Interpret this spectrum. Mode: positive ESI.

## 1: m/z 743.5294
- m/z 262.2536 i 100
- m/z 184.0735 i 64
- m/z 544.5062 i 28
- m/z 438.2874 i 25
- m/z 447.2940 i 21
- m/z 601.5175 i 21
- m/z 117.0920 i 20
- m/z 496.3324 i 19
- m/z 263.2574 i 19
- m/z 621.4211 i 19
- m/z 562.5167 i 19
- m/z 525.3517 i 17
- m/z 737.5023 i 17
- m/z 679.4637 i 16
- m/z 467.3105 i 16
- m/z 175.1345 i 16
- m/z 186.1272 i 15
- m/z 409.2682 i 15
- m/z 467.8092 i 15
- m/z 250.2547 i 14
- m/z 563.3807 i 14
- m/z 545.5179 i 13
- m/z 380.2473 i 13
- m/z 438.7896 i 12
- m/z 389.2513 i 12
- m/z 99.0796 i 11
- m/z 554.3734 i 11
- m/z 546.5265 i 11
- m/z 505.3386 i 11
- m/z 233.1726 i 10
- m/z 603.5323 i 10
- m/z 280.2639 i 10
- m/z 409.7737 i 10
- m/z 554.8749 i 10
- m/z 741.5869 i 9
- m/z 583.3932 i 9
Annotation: Low-mass fragments fit 117.0920 C6H13O2+. Retention time: 599 s.

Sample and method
Organism: Homo sapiens
Instrument: maXis
Preparation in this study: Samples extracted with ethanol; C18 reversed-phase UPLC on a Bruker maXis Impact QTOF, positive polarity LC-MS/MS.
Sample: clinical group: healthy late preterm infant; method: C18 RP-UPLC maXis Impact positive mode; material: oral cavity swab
